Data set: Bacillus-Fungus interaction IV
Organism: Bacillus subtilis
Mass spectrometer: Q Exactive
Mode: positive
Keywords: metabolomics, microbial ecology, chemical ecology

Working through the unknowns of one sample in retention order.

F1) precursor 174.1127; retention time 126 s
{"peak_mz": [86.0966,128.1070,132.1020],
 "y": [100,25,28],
 "ion": ["C5H12N+ loss of C3H4O3","C7H14NO+ loss of CH2O2","C6H14NO2+ loss of C2H2O"]}
Call: Tentatively N-acetyl-l-leucine, CC(=O)NC(CC(C)C)C(=O)O or a related isomer (C8H15NO3, [M+H]+). Likely class: Carboxylic acids and derivatives. (p = 0.63).
Candidates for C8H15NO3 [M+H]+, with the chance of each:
N-acetyl-l-leucine, CC(=O)NC(CC(C)C)C(=O)O: 0.63
N-Acetyl-allo-isoleucine, CCC(C)C(NC(C)=O)C(=O)O: 0.06
N-acetyl-d-norleucine, CCCCC(NC(C)=O)C(=O)O: 0.06
other: 0.25

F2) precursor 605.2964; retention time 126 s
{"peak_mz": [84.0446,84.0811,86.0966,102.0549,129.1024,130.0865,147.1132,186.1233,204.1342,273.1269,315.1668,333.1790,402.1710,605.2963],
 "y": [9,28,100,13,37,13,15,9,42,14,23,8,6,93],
 "ion": ["C4H6NO+","C5H10N+","C5H12N+","C4H8NO2+","C6H13N2O+","C6H12NO2+","C6H15N2O2+","C8H16N3O2+","C8H18N3O3+","","C13H23N4O5+","","","precursor"]}
Call: Ion C25H45N6O9S+, likely [M+H]+ of C25H44N6O9S; structure open. Likely class: Polypeptides. (p = 0.81)

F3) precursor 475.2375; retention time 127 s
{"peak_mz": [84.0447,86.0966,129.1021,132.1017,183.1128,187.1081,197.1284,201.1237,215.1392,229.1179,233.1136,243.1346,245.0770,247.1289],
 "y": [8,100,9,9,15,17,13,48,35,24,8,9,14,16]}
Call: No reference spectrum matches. No confident formula. Fragments with one fitting formula: 132.1017 C6H14NO2+, 129.1021 C6H13N2O+, 86.0966 C5H12N+, 84.0447 C4H6NO+. Possible markers: 86.0966 (leucine or isoleucine immonium).

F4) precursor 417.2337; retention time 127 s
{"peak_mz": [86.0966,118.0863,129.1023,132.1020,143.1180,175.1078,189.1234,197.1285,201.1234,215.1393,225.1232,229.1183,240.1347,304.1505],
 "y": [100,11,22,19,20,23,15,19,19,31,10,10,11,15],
 "ion": ["C5H12N+","C5H12NO2+","C6H13N2O+","C6H14NO2+","C7H15N2O+","C7H15N2O3+","C8H17N2O3+","C10H17N2O2+","C9H17N2O3+","C10H19N2O3+","C11H17N2O3+","C10H17N2O4+","C11H18N3O3+","C12H22N3O6+"]}
Call: Ion C18H33N4O7+, likely [M+H]+ of C18H32N4O7; structure open. (p = 0.74)

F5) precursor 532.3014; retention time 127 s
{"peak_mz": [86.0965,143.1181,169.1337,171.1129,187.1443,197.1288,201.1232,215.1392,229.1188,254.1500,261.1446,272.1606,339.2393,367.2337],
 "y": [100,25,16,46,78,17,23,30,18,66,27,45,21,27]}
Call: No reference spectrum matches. No confident formula. Fragments with one fitting formula: 171.1129 C8H15N2O2+, 169.1337 C9H17N2O+, 143.1181 C7H15N2O+, 86.0965 C5H12N+. Possible markers: 86.0965 (leucine or isoleucine immonium).

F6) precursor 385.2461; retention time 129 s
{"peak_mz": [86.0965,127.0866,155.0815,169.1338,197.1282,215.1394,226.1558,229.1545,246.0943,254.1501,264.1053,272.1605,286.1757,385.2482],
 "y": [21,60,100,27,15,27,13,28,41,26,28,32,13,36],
 "ion": ["C5H12N+","C6H11N2O+","C7H11N2O2+","C9H17N2O+","C10H17N2O2+","C10H19N2O3+","C11H20N3O2+","C11H21N2O3+","","C12H20N3O3+","","C12H22N3O4+","C13H24N3O4+ loss of C5H9NO","precursor"]}
Call: Ion C18H33N4O5+, likely [M+H]+ of C18H32N4O5; structure open. Likely class: Polypeptides. (p = 0.74)

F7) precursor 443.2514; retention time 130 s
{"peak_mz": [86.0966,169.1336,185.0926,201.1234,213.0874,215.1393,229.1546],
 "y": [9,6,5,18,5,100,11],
 "ion": ["C5H12N+","C9H17N2O+","C8H13N2O3+","C9H17N2O3+","C9H13N2O4+","C10H19N2O3+","C11H21N2O3+"]}
Call: Ion C20H35N4O7+, likely [M+H]+ of C20H34N4O7; structure open. (p = 0.86)

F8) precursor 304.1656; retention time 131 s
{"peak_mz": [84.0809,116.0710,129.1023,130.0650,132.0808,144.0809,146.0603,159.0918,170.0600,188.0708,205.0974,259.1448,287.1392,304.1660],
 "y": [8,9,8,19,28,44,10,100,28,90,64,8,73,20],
 "ion": ["C5H10N+","C5H10NO2+","C6H13N2O+","C9H8N+","C9H10N+","C10H10N+","C9H8NO+","C10H11N2+","C11H8NO+","C11H10NO2+","C11H13N2O2+ loss of C5H9NO","C15H19N2O2+ loss of CH3NO","C16H19N2O3+ loss of NH3","precursor"]}
Call: Tentatively tryptophylvaline, CC(C)C(NC(=O)C(N)Cc1c[nH]c2ccccc12)C(=O)O or a related isomer (C16H21N3O3, [M+H]+). Likely class: Carboxylic acids and derivatives. (p = 0.55).
Candidates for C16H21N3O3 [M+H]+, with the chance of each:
tryptophylvaline, CC(C)C(NC(=O)C(N)Cc1c[nH]c2ccccc12)C(=O)O: 0.55
Val-trp, CC(C)C(N)C(=O)NC(Cc1c[nH]c2ccccc12)C(=O)O: 0.11
other: 0.34

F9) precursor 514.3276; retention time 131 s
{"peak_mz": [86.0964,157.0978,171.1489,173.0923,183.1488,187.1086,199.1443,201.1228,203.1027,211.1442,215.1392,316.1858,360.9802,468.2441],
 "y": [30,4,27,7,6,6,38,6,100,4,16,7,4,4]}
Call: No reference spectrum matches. Formula candidates: C29H44N3O5+ (86% of fragment height). Fragments with one fitting formula: 173.0923 C7H13N2O3+, 86.0964 C5H12N+. Possible markers: 86.0964 (leucine or isoleucine immonium).

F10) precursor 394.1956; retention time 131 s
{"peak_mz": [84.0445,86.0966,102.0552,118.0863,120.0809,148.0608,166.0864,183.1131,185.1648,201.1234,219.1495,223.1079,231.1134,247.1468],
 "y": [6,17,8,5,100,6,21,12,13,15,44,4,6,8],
 "ion": ["C4H6NO+","C5H12N+","C4H8NO2+","C5H12NO2+","C8H10N+","C5H10NO4+","C9H12NO2+","C9H15N2O2+","C10H21N2O+","C9H17N2O3+","C13H19N2O+","C11H15N2O3+","C13H15N2O2+",""]}
Call: Tentatively Val-Phe-Glu, CC(C)C(N)C(=O)NC(Cc1ccccc1)C(=O)NC(CCC(=O)O)C(=O)O or a related isomer (C19H27N3O6, [M+H]+). Likely class: Polypeptides. (p = 0.65).
Candidates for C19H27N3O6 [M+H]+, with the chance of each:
Val-Phe-Glu, CC(C)C(N)C(=O)NC(Cc1ccccc1)C(=O)NC(CCC(=O)O)C(=O)O: 0.65
Phe-Val-Glu, CC(C)C(NC(=O)C(N)Cc1ccccc1)C(=O)NC(CCC(=O)O)C(=O)O: 0.04
other: 0.31

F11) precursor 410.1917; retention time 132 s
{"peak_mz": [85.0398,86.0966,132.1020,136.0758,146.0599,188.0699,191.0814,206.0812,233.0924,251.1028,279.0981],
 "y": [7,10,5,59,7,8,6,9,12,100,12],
 "ion": ["C3H5N2O+","C5H12N+","C6H14NO2+","C8H10NO+","C9H8NO+","C11H10NO2+","C10H11N2O2+","C11H12NO3+","C12H13N2O3+","C12H15N2O4+","C13H15N2O5+"]}
Call: Tentatively Asp-Tyr-Ile, CCC(C)C(NC(=O)C(Cc1ccc(O)cc1)NC(=O)C(N)CC(=O)O)C(=O)O or a related isomer (C19H27N3O7, [M+H]+). Likely class: Polypeptides. (p = 0.52).
Candidates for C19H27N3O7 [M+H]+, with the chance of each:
Asp-Tyr-Leu, CC(C)CC(NC(=O)C(Cc1ccc(O)cc1)NC(=O)C(N)CC(=O)O)C(=O)O: 0.27
Asp-Tyr-Ile, CCC(C)C(NC(=O)C(Cc1ccc(O)cc1)NC(=O)C(N)CC(=O)O)C(=O)O: 0.17
other: 0.56

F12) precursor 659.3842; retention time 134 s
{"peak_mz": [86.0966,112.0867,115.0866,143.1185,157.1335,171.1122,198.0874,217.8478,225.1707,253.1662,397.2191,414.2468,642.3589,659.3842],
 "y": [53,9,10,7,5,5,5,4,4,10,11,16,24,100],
 "ion": ["C5H12N+","C5H10N3+","C5H11N2O+","C7H15N2O+","C8H17N2O+","C8H15N2O2+","C8H12N3O3+","","C11H21N4O+","C12H21N4O2+","","C17H32N7O5+","C27H48N9O9+ loss of NH3","precursor"]}
Call: Ion C27H51N10O9+, likely [M+H]+ of C27H50N10O9; structure open. (p = 0.82)

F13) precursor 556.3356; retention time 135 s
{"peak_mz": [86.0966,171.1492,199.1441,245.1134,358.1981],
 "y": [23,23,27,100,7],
 "ion": ["C5H12N+","C9H19N2O+","C10H19N2O2+","C10H17N2O5+","C16H28N3O6+"]}
Call: Ion C26H46N5O8+, likely [M+H]+ of C26H45N5O8; structure open. Likely class: Polypeptides. (p = 0.79)

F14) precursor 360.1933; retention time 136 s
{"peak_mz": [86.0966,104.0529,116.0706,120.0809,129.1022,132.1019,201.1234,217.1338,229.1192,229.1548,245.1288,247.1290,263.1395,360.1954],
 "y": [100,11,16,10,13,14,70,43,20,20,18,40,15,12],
 "ion": ["C5H12N+","","C5H10NO2+","C8H10N+","C6H13N2O+","C6H14NO2+","C9H17N2O3+","C13H17N2O+","C10H17N2O4+","C11H21N2O3+","C14H17N2O2+","","C14H19N2O3+ loss of C5H7NO","precursor"]}
Call: Tentatively Pro-Phe-Pro, O=C(NC(Cc1ccccc1)C(=O)N1CCCC1C(=O)O)C1CCCN1 or a related isomer (C19H25N3O4, [M+H]+). A better scan would help confirm this. (p = 0.51).
Candidates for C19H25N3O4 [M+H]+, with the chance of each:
Pro-Phe-Pro, O=C(NC(Cc1ccccc1)C(=O)N1CCCC1C(=O)O)C1CCCN1: 0.36
other: 0.64

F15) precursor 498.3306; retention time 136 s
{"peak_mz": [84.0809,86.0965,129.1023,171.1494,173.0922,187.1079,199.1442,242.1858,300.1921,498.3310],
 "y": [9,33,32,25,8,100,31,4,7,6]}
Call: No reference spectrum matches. No confident formula. Fragments with one fitting formula: 173.0922 C7H13N2O3+, 171.1494 C9H19N2O+, 129.1023 C6H13N2O+, 86.0965 C5H12N+, 84.0809 C5H10N+. Possible markers: 86.0965 (leucine or isoleucine immonium).

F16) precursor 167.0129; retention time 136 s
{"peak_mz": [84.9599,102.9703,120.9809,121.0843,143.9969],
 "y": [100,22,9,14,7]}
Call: Reads as inorganic or metal-containing ion. (p = 0.80)

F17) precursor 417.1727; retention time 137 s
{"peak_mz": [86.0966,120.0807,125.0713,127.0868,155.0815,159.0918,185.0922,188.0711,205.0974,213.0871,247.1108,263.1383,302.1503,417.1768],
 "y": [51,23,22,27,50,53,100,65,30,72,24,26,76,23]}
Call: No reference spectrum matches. No confident formula. Fragments with one fitting formula: 159.0918 C10H11N2+, 155.0815 C7H11N2O2+, 127.0868 C6H11N2O+, 125.0713 C6H9N2O+, 120.0807 C8H10N+, 86.0966 C5H12N+. Possible markers: 159.0918 (tryptophan immonium), 120.0807 (phenylalanine immonium), 86.0966 (leucine or isoleucine immonium).

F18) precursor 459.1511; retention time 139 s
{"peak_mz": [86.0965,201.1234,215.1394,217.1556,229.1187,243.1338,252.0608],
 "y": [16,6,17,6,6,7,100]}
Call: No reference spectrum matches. Formula candidates: C21H23N4O8+ (97% of fragment height). Fragments with one fitting formula: 86.0965 C5H12N+. Possible markers: 86.0965 (leucine or isoleucine immonium).

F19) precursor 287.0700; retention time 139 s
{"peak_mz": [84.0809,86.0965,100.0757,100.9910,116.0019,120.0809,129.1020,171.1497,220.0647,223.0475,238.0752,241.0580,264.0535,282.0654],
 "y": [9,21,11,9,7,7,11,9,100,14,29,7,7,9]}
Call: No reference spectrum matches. No confident formula. Fragments with one fitting formula: 129.1020 C6H13N2O+, 120.0809 C8H10N+, 100.0757 C5H10NO+, 86.0965 C5H12N+, 84.0809 C5H10N+. Possible markers: 86.0965 (leucine or isoleucine immonium).

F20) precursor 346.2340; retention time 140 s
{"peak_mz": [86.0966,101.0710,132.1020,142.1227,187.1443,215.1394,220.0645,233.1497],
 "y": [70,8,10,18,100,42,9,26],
 "ion": ["C5H12N+","C4H9N2O+","C6H14NO2+","C8H16NO+","C9H19N2O2+","C10H19N2O3+","","C10H21N2O4+"]}
Call: Tentatively Thr-Leu-Ile, CCC(C)C(NC(=O)C(CC(C)C)NC(=O)C(N)C(C)O)C(=O)O or a related isomer (C16H31N3O5, [M+H]+). Likely class: Polypeptides. (p = 0.52).
Candidates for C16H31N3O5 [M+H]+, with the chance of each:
Thr-Ile-Ile, CCC(C)C(NC(=O)C(NC(=O)C(N)C(C)O)C(C)CC)C(=O)O: 0.13
Thr-Ile-Leu, CCC(C)C(NC(=O)C(N)C(C)O)C(=O)NC(CC(C)C)C(=O)O: 0.07
Thr-Leu-Ile, CCC(C)C(NC(=O)C(CC(C)C)NC(=O)C(N)C(C)O)C(=O)O: 0.05
other: 0.75

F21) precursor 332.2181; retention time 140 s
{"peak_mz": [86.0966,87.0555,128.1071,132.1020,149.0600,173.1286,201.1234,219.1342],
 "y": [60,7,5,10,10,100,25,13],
 "ion": ["C5H12N+","C3H7N2O+","C7H14NO+","C6H14NO2+","C9H9O2+","C8H17N2O2+","C9H17N2O3+","C9H19N2O4+"]}
Call: Tentatively Ser-Ile-Leu, CCC(C)C(NC(=O)C(N)CO)C(=O)NC(CC(C)C)C(=O)O or a related isomer (C15H29N3O5, [M+H]+). Likely class: Carboxylic acids and derivatives. (p = 0.51).
Candidates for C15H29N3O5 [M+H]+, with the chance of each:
Ser-Ile-Ile, CCC(C)C(NC(=O)C(NC(=O)C(N)CO)C(C)CC)C(=O)O: 0.16
Ser-Ile-Leu, CCC(C)C(NC(=O)C(N)CO)C(=O)NC(CC(C)C)C(=O)O: 0.10
Ser-Leu-Leu, CC(C)CC(NC(=O)C(CC(C)C)NC(=O)C(N)CO)C(=O)O: 0.04
Ser-Leu-Ile, CCC(C)C(NC(=O)C(CC(C)C)NC(=O)C(N)CO)C(=O)O: 0.04
other: 0.66

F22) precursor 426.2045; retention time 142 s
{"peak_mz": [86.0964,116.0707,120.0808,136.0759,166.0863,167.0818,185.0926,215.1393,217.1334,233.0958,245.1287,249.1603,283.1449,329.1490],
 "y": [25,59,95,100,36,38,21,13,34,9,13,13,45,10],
 "ion": ["C5H12N+","C5H10NO2+","C8H10N+","C8H10NO+","C9H12NO2+","C8H11N2O2+","C8H13N2O3+","C10H19N2O3+","C13H17N2O+","C17H13O+","C14H17N2O2+","C14H21N2O2+","C17H19N2O2+","C18H21N2O4+ loss of C5H7NO"]}
Call: Tentatively Phe-Tyr-Pro, NC(Cc1ccccc1)C(=O)NC(Cc1ccc(O)cc1)C(=O)N1CCCC1C(=O)O or a related isomer (C23H27N3O5, [M+H]+). Likely class: Carboxylic acids and derivatives. (p = 0.70).
Candidates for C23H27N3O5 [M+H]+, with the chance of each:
Phe-Tyr-Pro, NC(Cc1ccccc1)C(=O)NC(Cc1ccc(O)cc1)C(=O)N1CCCC1C(=O)O: 0.70
other: 0.30

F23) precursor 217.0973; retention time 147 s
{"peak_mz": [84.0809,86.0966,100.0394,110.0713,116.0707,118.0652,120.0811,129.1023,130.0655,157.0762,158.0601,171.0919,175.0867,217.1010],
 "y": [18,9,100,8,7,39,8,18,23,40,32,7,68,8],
 "ion": ["","","C4H6NO2+","","","C8H8N+ loss of C4H5NO2","C8H10N+ loss of C4H3NO2","","C9H8N+ loss of C3H5NO2","C10H9N2+ loss of C2H4O2","C10H8NO+ loss of C2H5NO","C11H11N2+ loss of CH2O2","C10H11N2O+ loss of C2H2O",""]}
Call: Tentatively N-Acetyl-beta-oxotryptamine, CC(=O)NCC(=O)c1c[nH]c2ccccc12 (C12H12N2O2, [M+H]+). (p = 0.69).
Candidates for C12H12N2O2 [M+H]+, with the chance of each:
N-Acetyl-beta-oxotryptamine, CC(=O)NCC(=O)c1c[nH]c2ccccc12: 0.69
N-[(1S)-1-(1H-indol-3-yl)-2-oxoethyl]acetamide, CC(=O)NC(C=O)c1c[nH]c2ccccc12: 0.04
other: 0.27

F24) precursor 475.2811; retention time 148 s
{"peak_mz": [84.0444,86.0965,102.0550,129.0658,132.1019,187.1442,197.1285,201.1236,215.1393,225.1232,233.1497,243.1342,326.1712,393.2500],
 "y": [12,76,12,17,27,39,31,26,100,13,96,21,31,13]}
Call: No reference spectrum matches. No confident formula. Fragments with one fitting formula: 132.1019 C6H14NO2+, 129.0658 C5H9N2O2+, 102.0550 C4H8NO2+, 86.0965 C5H12N+, 84.0444 C4H6NO+. Possible markers: 86.0965 (leucine or isoleucine immonium).

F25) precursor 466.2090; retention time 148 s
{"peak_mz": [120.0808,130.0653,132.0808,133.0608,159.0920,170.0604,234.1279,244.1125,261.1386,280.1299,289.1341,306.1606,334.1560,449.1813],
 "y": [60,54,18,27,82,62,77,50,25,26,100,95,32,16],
 "ion": ["C8H10N+","C9H8N+","C9H10N+","C4H9N2O3+","C10H11N2+","C11H8NO+","C17H16N+","C18H14N+","C18H17N2+","C13H18N3O4+","C19H17N2O+","C19H20N3O+","C20H20N3O2+","C24H25N4O5+ loss of NH3"]}
Call: Likely NC(=O)CC(NC(=O)C(Cc1ccccc1)NC(=O)C(N)Cc1c[nH]c2ccccc12)C(=O)O or a close isomer (C24H27N5O5, [M+H]+). Likely class: Polypeptides. (p = 0.75).
Candidates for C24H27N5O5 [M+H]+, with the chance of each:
NC(=O)CC(NC(=O)C(Cc1ccccc1)NC(=O)C(N)Cc1c[nH]c2ccccc12)C(=O)O: 0.75
other: 0.25

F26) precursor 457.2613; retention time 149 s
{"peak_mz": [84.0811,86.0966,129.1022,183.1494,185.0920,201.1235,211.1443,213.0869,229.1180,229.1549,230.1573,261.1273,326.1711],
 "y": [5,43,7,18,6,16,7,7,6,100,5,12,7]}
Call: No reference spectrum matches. No confident formula. Fragments with one fitting formula: 129.1022 C6H13N2O+, 86.0966 C5H12N+. Possible markers: 86.0966 (leucine or isoleucine immonium).

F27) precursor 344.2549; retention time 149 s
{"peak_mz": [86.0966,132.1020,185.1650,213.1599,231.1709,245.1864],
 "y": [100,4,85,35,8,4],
 "ion": ["C5H12N+","C6H14NO2+","C10H21N2O+","C11H21N2O2+","C11H23N2O3+","C12H25N2O3+ loss of C5H9NO"]}
Call: Tentatively Val-Leu-Ile, CCC(C)C(NC(=O)C(CC(C)C)NC(=O)C(N)C(C)C)C(=O)O or a related isomer (C17H33N3O4, [M+H]+). Likely class: Polypeptides. (p = 0.51)

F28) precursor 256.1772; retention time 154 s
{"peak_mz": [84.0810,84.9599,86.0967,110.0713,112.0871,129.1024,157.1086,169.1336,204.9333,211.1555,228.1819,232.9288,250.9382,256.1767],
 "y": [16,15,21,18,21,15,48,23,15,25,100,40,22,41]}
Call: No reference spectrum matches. No confident formula. Precursor loses CO to 228.1819, CH3NO to 211.1555. Fragments with one fitting formula: 169.1336 C9H17N2O+, 157.1086 C6H13N4O+, 129.1024 C6H13N2O+, 112.0871 C5H10N3+, 110.0713 C5H8N3+, 86.0967 C5H12N+, 84.0810 C5H10N+. Possible markers: 110.0713 (histidine immonium), 86.0967 (leucine or isoleucine immonium), 84.0810 (lysine or pipecolate immonium).

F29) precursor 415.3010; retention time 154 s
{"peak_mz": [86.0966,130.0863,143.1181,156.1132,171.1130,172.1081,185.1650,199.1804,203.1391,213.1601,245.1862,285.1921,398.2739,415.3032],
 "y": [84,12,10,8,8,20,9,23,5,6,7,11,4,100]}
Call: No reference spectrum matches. Formula candidates: C22H43N2O3S+ (70% of fragment height). Fragments with one fitting formula: 172.1081 C7H14N3O2+, 171.1130 C8H15N2O2+, 156.1132 C7H14N3O+, 143.1181 C7H15N2O+, 130.0863 C6H12NO2+, 86.0966 C5H12N+. Possible markers: 86.0966 (leucine or isoleucine immonium).
